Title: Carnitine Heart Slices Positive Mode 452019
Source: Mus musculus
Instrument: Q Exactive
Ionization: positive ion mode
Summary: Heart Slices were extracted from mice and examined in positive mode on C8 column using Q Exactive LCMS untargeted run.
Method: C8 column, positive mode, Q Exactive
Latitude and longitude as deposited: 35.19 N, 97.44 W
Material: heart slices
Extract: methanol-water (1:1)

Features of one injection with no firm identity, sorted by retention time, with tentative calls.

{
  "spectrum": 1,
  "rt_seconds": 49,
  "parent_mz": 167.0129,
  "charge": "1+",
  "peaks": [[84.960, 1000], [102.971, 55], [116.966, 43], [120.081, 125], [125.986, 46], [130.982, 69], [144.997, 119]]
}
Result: Likely inorganic or metal-containing ion.

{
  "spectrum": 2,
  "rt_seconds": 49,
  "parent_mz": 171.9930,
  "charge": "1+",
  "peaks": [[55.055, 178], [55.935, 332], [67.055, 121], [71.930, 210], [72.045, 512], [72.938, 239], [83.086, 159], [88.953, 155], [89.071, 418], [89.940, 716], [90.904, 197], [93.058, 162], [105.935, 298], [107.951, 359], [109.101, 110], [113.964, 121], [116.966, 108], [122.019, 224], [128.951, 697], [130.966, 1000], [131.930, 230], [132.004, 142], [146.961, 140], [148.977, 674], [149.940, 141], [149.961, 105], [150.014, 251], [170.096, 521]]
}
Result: Likely inorganic or metal-containing ion.

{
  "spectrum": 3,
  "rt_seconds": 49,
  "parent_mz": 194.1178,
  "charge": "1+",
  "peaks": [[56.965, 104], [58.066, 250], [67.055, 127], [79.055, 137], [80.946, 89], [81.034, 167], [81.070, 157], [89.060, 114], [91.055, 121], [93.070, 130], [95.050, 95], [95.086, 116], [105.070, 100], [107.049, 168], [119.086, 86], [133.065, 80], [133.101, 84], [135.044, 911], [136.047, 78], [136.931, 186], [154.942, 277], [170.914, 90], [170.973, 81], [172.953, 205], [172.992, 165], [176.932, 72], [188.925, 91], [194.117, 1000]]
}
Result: Likely formula C11H15NO2 ([M+H]+, ion C11H16NO2+).
Peak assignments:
- 194.117: precursor
- 135.044: C8H7O2+ (C3H9N lost)
- 133.101: C10H13+ (CH3NO2 lost)
- 133.065: C9H9O+ (C2H7NO lost)
- 119.086: C9H11+ (C2H5NO2 lost)
- 107.049: C7H7O+ (C4H9NO lost)
- 105.070: C8H9+ (C3H7NO2 lost)
- 95.086: C7H11+ (C4H5NO2 lost)
- 95.050: C6H7O+ (C5H9NO lost)
- 93.070: C7H9+
- 91.055: C7H7+
- 81.070: C6H9+
- 81.034: C5H5O+
- 79.055: C6H7+
- 67.055: C5H7+
- 58.066: C3H8N+

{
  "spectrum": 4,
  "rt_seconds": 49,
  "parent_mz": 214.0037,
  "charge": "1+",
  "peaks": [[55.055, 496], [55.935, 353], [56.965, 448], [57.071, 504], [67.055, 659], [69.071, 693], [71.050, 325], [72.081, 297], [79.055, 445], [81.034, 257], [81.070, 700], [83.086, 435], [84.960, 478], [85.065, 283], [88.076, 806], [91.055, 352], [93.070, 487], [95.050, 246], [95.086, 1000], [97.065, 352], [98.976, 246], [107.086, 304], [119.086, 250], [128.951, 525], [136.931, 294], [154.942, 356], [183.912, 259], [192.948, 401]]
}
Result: Probably not a sample metabolite as such: iron adduct ion, FeC6H10N2O3+. A better scan would help confirm this.

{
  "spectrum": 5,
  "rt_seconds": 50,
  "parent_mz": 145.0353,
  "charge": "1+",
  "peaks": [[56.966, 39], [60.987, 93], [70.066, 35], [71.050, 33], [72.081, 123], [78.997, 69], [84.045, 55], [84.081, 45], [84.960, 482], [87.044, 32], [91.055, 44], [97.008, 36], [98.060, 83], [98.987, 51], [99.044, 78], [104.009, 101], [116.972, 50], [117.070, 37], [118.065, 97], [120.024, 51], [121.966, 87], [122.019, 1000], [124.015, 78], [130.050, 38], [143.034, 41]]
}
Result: By mass alone: 99.044 C5H7O2+, 84.045 C4H6NO+.

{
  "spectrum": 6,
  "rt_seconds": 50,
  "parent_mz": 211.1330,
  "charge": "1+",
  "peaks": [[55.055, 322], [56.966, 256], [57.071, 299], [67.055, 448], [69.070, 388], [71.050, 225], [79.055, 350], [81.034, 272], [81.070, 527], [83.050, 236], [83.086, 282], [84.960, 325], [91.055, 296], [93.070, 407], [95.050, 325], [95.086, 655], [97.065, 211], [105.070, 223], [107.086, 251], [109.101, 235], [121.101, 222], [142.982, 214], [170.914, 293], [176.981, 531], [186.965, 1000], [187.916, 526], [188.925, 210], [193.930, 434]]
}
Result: Best ion formula, uncertain: C12H19O3+.
Peak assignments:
- 121.101: C9H13+ (C3H6O3 lost)
- 109.101: C8H13+
- 107.086: C8H11+
- 105.070: C8H9+
- 97.065: C6H9O+
- 95.086: C7H11+
- 95.050: C6H7O+
- 93.070: C7H9+
- 91.055: C7H7+
- 83.086: C6H11+
- 83.050: C5H7O+
- 81.070: C6H9+
- 81.034: C5H5O+
- 79.055: C6H7+
- 71.050: C4H7O+
- 69.070: C5H9+
- 67.055: C5H7+
- 57.071: C4H9+
- 55.055: C4H7+

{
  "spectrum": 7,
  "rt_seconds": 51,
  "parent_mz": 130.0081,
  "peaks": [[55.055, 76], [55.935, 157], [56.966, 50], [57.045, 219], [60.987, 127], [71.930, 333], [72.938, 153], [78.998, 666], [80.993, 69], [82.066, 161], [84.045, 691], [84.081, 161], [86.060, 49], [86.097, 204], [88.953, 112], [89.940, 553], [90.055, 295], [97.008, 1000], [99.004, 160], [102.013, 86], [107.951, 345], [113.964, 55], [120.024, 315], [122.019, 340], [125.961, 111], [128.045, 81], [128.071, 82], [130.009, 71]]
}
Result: No confident match or formula.

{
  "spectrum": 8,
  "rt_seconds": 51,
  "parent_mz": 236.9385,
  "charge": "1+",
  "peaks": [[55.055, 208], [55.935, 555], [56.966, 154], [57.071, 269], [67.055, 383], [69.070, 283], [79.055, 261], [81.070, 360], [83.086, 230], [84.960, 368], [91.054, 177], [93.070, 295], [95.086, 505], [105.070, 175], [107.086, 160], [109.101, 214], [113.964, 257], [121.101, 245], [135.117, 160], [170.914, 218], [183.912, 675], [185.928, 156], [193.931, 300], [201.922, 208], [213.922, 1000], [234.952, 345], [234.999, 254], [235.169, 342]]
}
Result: Likely inorganic or metal-containing ion. A better scan would help confirm this.
